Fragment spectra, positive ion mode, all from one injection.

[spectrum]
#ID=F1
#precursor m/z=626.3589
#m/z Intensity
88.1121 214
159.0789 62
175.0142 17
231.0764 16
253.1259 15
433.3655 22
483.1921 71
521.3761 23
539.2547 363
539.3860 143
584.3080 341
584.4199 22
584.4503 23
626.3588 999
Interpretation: Precursor loses C3H6 to 584.3080. Small ions: 88.1121 C5H14N+. No formula scored well. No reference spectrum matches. Retention time: 3.0 min.

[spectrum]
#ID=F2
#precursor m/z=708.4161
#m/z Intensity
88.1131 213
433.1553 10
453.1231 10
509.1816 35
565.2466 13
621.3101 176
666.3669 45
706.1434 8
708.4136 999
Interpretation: Precursor loses C3H6 to 666.3669. Small ions: 88.1131 C5H14N+. Formula candidates: C34H62NO14+ (score 0.09, explains 95%). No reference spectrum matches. Retention time: 4.7 min.

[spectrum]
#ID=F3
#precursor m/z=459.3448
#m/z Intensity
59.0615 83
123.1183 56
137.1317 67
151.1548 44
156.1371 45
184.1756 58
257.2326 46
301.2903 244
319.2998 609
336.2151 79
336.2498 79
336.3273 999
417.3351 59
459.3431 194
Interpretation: Small ions: 59.0615 C2H7N2+. Formula candidates: C24H47N2O6+ (score 0.09, explains 81%). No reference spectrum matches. Retention time: 3.8 min.

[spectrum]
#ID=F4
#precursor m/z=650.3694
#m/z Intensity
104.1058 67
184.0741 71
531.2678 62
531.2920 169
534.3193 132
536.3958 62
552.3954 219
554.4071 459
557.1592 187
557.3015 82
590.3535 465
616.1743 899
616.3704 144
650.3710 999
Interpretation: Precursor loses H3PO4 to 552.3954. Small ions: 104.1058 C5H14NO+. No formula scored well. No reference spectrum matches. Retention time: 3.4 min.

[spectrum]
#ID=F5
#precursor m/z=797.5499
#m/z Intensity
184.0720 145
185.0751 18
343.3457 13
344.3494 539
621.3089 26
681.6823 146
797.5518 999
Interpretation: Tentatively the lipid PC 36:5;O (C44H78NO9P, [M+H]+). The selected precursor is its M+1 isotope peak. Estimated probability 0.62. Retention time: 4.6 min.

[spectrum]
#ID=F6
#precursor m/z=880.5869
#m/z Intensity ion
184.0722 119 C5H15NO4P+
696.4991 6 C39H70NO9+
697.5039 31
782.5698 137
804.5491 19
806.5710 8
807.5707 13 C43H84O11P+
821.5003 27
840.6131 40
856.5811 10
857.5882 8
877.7731 7
880.5804 999 C45H87NO13P+ (precursor)
Interpretation: Best ion formula, uncertain: C45H87NO13P+. A better scan would help confirm this. Estimated probability 0.61. Retention time: 6.1 min.

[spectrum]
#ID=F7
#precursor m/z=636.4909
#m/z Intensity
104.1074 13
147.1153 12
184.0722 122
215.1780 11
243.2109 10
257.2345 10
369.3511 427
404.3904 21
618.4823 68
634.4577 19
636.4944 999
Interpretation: Precursor loses H2O to 618.4823. Formula candidates: C36H66N3O6+ (score 0.10, explains 95%). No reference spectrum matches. Retention time: 6.1 min.

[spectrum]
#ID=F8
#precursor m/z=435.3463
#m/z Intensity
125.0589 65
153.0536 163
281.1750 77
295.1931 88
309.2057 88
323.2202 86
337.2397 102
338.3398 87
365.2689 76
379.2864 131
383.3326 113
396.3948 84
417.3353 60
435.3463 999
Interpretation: Best ion formula, uncertain: C25H48NaO4+. Another ion of the same compound would help confirm this. Retention time: 4.5 min.

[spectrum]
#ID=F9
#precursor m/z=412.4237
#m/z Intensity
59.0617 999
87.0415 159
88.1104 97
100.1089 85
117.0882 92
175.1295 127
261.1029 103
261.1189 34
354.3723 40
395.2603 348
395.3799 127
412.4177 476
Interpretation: Small ions: 88.1104 C5H14N+, 59.0617 C2H7N2+. No formula scored well. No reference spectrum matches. Retention time: 5.1 min.

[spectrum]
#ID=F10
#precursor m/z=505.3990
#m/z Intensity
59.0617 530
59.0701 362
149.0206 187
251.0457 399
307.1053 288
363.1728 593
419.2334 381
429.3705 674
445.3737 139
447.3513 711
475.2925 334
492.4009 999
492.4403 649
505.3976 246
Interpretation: Precursor loses C2H4O2 to 445.3737. Small ions: 59.0617 C2H7N2+. No formula scored well. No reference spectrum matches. Retention time: 5.6 min.

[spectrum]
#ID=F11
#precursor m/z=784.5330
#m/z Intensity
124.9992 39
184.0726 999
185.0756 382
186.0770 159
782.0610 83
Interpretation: Tentatively the lipid PC 34:6;O (C42H72NO9P, [M+NH4]+). The selected precursor is its M+1 isotope peak. Estimated probability 0.60. Retention time: 6.3 min.

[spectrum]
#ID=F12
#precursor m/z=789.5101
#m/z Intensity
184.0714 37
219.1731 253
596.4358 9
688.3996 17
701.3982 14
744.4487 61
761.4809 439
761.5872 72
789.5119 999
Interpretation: Precursor loses C2H4 to 761.4809, C2H7N to 744.4487. No formula scored well. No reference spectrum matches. Retention time: 4.2 min.

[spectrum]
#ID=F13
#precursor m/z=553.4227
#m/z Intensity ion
59.0617 381 C2H7N2+
335.3304 223 C23H43O+
375.3256 432 C25H43O2+
379.3555 248 C25H47O2+
381.3336 220 C24H45O3+
391.3586 259 C26H47O2+
407.3494 700
417.3376 344 C27H45O3+
421.3643 211
435.3462 999
449.3581 223
495.3701 300 C29H51O6+
512.3937 825 C29H54NO6+
553.4218 533 C31H57N2O6+ (precursor)
Interpretation: Best ion formula, uncertain: C31H57N2O6+. Another ion of the same compound would help confirm this. Estimated probability 0.89. Retention time: 5.1 min.

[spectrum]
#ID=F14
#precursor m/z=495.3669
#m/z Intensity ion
125.0591 101 C7H9O2+
153.0543 232 C8H9O3+
169.0489 43 C8H9O4+
363.3288 26
375.3251 27
391.3579 44 C26H47O2+
413.2655 215
419.3524 999 C27H47O3+
435.3491 53 C27H47O4+
495.3685 536 C29H51O6+ (precursor)
Interpretation: Best ion formula, uncertain: C29H51O6+. Another ion of the same compound would help confirm this. Estimated probability 0.66. Retention time: 4.9 min.

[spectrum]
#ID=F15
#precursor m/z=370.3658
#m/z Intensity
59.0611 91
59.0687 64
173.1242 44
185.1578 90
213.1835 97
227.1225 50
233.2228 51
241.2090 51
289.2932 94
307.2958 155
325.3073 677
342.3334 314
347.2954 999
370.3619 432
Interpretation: Best ion formula, uncertain: C23H48NO2+. A better scan would help confirm this. Retention time: 4.1 min.

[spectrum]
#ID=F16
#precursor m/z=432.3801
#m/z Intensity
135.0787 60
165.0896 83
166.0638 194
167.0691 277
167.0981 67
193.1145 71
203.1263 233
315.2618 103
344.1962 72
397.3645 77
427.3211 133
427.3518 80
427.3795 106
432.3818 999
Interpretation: No formula scored well. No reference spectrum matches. Retention time: 5.6 min.

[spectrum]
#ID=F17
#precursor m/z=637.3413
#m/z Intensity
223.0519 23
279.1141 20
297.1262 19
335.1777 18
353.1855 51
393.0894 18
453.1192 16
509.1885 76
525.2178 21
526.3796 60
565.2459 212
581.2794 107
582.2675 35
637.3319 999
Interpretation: Precursor loses C4H8 to 581.2794. Formula candidates: C34H55O7P2+ (score 0.22, explains 77%). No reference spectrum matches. Retention time: 3.4 min.

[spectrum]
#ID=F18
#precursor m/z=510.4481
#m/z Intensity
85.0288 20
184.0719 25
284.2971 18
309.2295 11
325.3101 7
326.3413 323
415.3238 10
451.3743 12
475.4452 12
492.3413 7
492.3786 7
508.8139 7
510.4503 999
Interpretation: Small ions: 85.0288 C4H5O2+. Formula candidates: C31H60NO4+ (score 0.23, explains 67%). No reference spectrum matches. Retention time: 4.4 min.

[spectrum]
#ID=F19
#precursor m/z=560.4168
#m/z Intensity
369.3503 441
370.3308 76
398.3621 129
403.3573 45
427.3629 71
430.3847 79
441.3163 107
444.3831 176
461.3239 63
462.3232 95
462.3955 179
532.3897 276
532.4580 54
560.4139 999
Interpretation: Precursor loses C6H10O5 to 398.3621. No formula scored well. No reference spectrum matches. Retention time: 4.1 min.

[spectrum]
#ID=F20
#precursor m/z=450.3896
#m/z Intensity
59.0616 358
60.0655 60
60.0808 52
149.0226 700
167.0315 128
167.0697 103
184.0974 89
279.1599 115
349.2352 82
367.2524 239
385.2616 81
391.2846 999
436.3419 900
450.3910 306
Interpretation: Small ions: 60.0808 C3H10N+, 59.0616 C2H7N2+. No formula scored well. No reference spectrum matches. Retention time: 3.4 min.

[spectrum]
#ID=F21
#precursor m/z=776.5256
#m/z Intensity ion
184.0725 288 C5H15NO4P+
514.4539 25
515.4586 70
593.4552 13
638.4453 24
639.4534 172 C40H64O4P+
675.5499 15
696.2979 13
697.5240 54
698.5273 373
717.4443 28 C41H66O8P+
758.5684 566
776.5210 999 C44H75NO8P+ (precursor)
Interpretation: Best ion formula, uncertain: C44H75NO8P+. A better scan would help confirm this. Estimated probability 0.71. Retention time: 5.2 min.

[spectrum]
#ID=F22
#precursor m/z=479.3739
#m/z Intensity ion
88.1117 161
125.0585 108 C7H9O2+
127.0746 114 C7H11O2+
153.0523 76
167.0700 67 C9H11O3+
307.2989 196 C21H39O+
363.3232 131 C24H43O2+
391.3551 240 C26H47O2+
401.3399 76 C27H45O2+
419.3506 999 C27H47O3+
433.3663 777 C28H49O3+
437.3615 163 C27H49O4+
461.3606 291 C29H49O4+
479.3705 632 C29H51O5+ (precursor)
Interpretation: C29H51O5+; most likely C29H50O5 as [M+H]+. No structure assigned. Estimated probability 0.80. Retention time: 5.5 min.

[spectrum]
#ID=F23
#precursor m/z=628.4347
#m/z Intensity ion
104.1063 10 C5H14NO+
119.0851 7
177.0900 64
371.0981 6
374.2324 9 C15H37NO7P+
415.2316 10
510.3522 12
510.4511 100
530.4877 6
569.3560 194 C29H55NaO7P+
593.4315 8
610.4427 24
611.4253 50
628.4331 999 C32H64NNaO7P+ (precursor)
Interpretation: Likely the lipid LPC 24:1 (C32H64NO7P, [M+Na]+). Estimated probability 0.74. Retention time: 4.4 min.

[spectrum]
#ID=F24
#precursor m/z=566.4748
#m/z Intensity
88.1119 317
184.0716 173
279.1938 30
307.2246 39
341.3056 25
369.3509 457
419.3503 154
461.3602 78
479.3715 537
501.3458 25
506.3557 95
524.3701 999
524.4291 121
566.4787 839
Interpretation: Precursor loses C3H6 to 524.4291. Small ions: 88.1119 C5H14N+. No formula scored well. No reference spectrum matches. Retention time: 4.2 min.

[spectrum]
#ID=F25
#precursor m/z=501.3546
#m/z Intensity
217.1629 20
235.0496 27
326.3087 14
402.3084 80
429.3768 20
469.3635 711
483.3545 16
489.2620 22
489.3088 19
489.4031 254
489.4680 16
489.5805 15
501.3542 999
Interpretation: The ion is C29H50NaO5+. Another ion of the same compound would help confirm this. Retention time: 5.5 min.

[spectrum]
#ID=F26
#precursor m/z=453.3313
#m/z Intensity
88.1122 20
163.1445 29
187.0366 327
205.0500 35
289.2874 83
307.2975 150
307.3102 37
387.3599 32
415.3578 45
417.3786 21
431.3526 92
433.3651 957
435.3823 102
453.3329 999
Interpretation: Best ion formula, uncertain: C28H46NaO3+. Another ion of the same compound would help confirm this. Retention time: 5.5 min.

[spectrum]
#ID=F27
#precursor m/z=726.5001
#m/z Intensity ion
165.0909 152 C10H13O2+
177.0912 177 C11H13O2+
184.0714 155
191.1057 136
251.1628 78
279.1931 96
293.2129 109
307.2278 97 C19H31O3+
321.2426 154
373.3066 190
391.3220 220 C25H43O3+
409.3298 429
451.3788 999
726.5073 601 C38H74NNaO8P+ (precursor)
Interpretation: Tentatively the lipid PC 30:1 (C38H74NO8P, [M+Na]+). Another ion of the same compound would help confirm this. Estimated probability 0.69. Retention time: 5.6 min.

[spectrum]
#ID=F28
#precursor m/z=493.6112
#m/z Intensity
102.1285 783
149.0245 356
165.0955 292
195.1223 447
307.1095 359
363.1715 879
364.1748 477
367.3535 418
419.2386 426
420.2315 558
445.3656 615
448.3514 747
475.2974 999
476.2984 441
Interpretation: Small ions: 102.1285 C6H16N+. No formula scored well. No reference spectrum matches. Retention time: 5.4 min.

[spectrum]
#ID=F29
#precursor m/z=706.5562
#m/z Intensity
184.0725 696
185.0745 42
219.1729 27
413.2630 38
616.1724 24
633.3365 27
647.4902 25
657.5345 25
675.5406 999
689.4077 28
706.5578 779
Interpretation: Tentatively the lipid SM 33:1;O3 (C38H77N2O7P, [M+H]+). The selected precursor is its M+1 isotope peak. Estimated probability 0.54. Retention time: 5.3 min.

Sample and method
Organism: Mus musculus
Time: 10 months
Material: plasma
Treatment: maternal control diet plus BPA
Project: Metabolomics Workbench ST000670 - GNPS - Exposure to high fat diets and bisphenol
